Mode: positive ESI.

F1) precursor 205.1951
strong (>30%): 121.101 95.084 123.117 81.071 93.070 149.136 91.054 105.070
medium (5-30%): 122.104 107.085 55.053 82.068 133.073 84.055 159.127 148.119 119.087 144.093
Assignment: Composition C15H25+; not identified further. Some main peaks are unassigned, so the spectrum may be mixed. It comes off at 741 s.

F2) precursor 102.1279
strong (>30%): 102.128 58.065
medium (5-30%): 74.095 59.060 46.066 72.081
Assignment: Precursor loses C4H8 to 46.066. Fragments with one fitting formula: 58.065 C3H8N+. It comes off at 742 s.

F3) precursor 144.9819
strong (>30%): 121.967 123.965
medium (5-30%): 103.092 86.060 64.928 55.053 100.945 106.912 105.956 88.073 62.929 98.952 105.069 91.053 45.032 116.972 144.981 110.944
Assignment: Reads as inorganic or metal-containing ion. Estimated probability 0.65. It comes off at 742 s.

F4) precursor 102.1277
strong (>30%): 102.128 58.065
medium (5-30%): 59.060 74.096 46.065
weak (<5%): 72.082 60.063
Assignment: Best ion formula, uncertain: C6H16N+. This spectrum alone may not be enough to confirm it. Estimated probability 0.72. It comes off at 743 s.
Possible structures for C6H15N [M+H]+ (probability): Triethylamine, CCN(CC)CC: 52%; something else: 48%
Peak formulas, by exact mass: 46.065 C2H8N+; 58.065 C3H8N+; 74.096 C4H12N+; 102.128 precursor

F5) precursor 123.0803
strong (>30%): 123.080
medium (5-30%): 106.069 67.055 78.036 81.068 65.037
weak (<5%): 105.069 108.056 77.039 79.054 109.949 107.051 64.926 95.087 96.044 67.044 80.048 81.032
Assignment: Best ion formula, uncertain: C8H11O+. It comes off at 744 s.

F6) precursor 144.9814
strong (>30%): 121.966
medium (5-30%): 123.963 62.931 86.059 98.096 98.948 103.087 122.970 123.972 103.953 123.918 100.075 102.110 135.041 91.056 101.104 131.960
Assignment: Reads as inorganic or metal-containing ion. Estimated probability 0.80. It comes off at 744 s.

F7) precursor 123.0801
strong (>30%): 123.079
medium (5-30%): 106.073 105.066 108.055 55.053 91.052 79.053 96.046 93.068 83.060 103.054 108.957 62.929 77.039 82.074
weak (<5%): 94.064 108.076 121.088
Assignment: Composition C8H11O+; not identified further. It comes off at 745 s.

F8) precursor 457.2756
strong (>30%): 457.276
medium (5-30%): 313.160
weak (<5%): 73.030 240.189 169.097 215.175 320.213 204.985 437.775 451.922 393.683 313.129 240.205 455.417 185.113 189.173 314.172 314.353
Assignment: Best ion formula, uncertain: C22H42NaO8+. A better scan would help confirm this. It comes off at 747 s.

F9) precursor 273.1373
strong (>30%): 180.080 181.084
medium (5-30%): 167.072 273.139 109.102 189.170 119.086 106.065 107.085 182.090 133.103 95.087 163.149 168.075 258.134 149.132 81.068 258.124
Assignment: Ion C19H17N2+, likely [M+H]+ of C19H16N2; structure open. A better scan would help confirm this. Estimated probability 0.74. It comes off at 748 s.
Peak formulas, by exact mass: 106.065 C7H8N+; 107.085 C8H11+; 119.086 C9H11+; 167.072 C12H9N+•; 180.080 C13H10N+; 273.139 precursor

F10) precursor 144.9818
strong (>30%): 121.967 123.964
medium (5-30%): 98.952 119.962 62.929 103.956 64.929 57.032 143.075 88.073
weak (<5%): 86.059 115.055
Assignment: Reads as inorganic or metal-containing ion. Estimated probability 0.80. It comes off at 749 s.

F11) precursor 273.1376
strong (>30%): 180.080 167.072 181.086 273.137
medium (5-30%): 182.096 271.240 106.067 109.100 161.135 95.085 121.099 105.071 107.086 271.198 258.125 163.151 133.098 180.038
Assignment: Ion C19H17N2+, likely [M+H]+ of C19H16N2; structure open. A better scan would help confirm this. Estimated probability 0.74. It comes off at 749 s.
Peak formulas, by exact mass: 95.085 C7H11+; 167.072 C12H9N+•; 180.080 C13H10N+; 182.096 C13H12N+; 273.137 precursor

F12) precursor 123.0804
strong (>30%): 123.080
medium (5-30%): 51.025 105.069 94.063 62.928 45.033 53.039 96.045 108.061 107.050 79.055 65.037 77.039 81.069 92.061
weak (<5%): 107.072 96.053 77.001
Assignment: Best ion formula, uncertain: C8H11O+. It comes off at 749 s.

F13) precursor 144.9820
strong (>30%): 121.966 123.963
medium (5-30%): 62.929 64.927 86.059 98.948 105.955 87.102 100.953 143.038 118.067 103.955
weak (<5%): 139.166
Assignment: Reads as inorganic or metal-containing ion. Estimated probability 0.80. It comes off at 750 s.

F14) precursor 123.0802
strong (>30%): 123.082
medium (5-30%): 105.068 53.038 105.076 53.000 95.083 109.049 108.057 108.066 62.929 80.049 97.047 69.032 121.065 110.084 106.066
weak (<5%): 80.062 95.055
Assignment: Best ion formula, uncertain: C8H11O+. It comes off at 750 s.

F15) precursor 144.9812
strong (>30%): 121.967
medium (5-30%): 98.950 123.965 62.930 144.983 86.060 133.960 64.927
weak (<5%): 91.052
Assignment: Reads as inorganic or metal-containing ion. Estimated probability 0.80. It comes off at 751 s.

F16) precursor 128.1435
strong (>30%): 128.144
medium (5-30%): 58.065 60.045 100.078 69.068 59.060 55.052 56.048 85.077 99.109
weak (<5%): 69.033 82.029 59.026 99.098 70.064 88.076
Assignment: Best ion formula, uncertain: C8H18N+. A better scan would help confirm this. It comes off at 751 s.

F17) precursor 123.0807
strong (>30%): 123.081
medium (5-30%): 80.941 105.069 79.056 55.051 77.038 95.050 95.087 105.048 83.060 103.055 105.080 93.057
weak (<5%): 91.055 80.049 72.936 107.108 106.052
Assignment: Precursor loses CO to 95.087, C2H4 to 95.050, CH4O to 91.055. Fragments with one fitting formula: 80.049 C5H6N+. It comes off at 751 s.

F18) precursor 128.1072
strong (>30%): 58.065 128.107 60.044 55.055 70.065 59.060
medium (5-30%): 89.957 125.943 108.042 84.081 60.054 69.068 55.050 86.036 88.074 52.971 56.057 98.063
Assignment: Best ion formula, uncertain: C7H14NO+. A better scan would help confirm this. Estimated probability 0.70. It comes off at 752 s.
Peak formulas, by exact mass: 55.055 C4H7+; 58.065 C3H8N+; 60.044 C2H6NO+; 70.065 C4H8N+; 84.081 C5H10N+; 128.107 precursor

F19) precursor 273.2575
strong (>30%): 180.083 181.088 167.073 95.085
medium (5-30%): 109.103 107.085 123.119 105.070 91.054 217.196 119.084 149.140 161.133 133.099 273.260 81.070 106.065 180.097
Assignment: Best ion formula, uncertain: C20H33+. A better scan would help confirm this. Some main peaks are unassigned, so the spectrum may be mixed. It comes off at 752 s.

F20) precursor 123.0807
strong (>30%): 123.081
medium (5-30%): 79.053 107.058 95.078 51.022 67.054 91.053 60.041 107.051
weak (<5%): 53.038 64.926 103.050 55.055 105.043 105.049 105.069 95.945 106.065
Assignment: Precursor loses H2O to 105.069. Fragments with one fitting formula: 105.069 C8H9+, 67.054 C5H7+. It comes off at 752 s.

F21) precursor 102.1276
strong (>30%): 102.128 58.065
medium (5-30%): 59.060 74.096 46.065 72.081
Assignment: [M+H]+ of C6H15N, probably Triethylamine, CCN(CC)CC. Class: Organonitrogen compounds. Estimated probability 0.82. It comes off at 753 s.
Possible structures for C6H15N [M+H]+ (probability): Triethylamine, CCN(CC)CC: 82%; something else: 18%
Peak formulas, by exact mass: 46.065 C2H8N+; 58.065 C3H8N+; 72.081 C4H10N+; 74.096 C4H12N+; 102.128 precursor

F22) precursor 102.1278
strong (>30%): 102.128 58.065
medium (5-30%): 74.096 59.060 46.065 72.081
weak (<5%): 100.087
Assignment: [M+H]+ of C6H15N, probably Triethylamine, CCN(CC)CC. Class: Organonitrogen compounds. Estimated probability 0.82. It comes off at 754 s.
Possible structures for C6H15N [M+H]+ (probability): Triethylamine, CCN(CC)CC: 82%; something else: 18%
Peak formulas, by exact mass: 46.065 C2H8N+; 58.065 C3H8N+; 72.081 C4H10N+; 74.096 C4H12N+; 102.128 precursor

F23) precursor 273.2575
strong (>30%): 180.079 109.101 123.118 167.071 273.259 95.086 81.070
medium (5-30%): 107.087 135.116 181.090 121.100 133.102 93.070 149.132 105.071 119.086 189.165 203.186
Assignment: Best ion formula, uncertain: C20H33+. Estimated probability 0.85. It comes off at 754 s.
Peak formulas, by exact mass: 81.070 C6H9+; 93.070 C7H9+; 95.086 C7H11+; 105.071 C8H9+; 109.101 C8H13+; 119.086 C9H11+; 121.100 C9H13+; 123.118 C9H15+; 133.102 C10H13+; 149.132 C11H17+; 189.165 C14H21+; 273.259 precursor

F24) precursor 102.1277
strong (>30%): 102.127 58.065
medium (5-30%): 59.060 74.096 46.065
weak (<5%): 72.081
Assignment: [M+H]+ of C6H15N, probably Triethylamine, CCN(CC)CC. Class: Organonitrogen compounds. Estimated probability 0.82. It comes off at 755 s.
Possible structures for C6H15N [M+H]+ (probability): Triethylamine, CCN(CC)CC: 82%; something else: 18%
Peak formulas, by exact mass: 46.065 C2H8N+; 58.065 C3H8N+; 72.081 C4H10N+; 74.096 C4H12N+; 102.127 precursor

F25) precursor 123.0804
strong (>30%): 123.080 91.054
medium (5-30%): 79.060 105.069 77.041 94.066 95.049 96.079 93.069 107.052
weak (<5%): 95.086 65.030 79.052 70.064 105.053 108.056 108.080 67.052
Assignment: Precursor loses H2O to 105.069, CO to 95.086, C2H4 to 95.049, CH4O to 91.054. Fragments with one fitting formula: 108.056 C5H6N3+, 105.069 C8H9+, 95.049 C6H7O+, 91.054 C7H7+. Commonly read as 91.054 (benzyl or tropylium), though other structures fit. It comes off at 755 s.

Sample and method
Species: Dictyotales
Acquired on: UHPLC-ESI-MS qTof
Preparation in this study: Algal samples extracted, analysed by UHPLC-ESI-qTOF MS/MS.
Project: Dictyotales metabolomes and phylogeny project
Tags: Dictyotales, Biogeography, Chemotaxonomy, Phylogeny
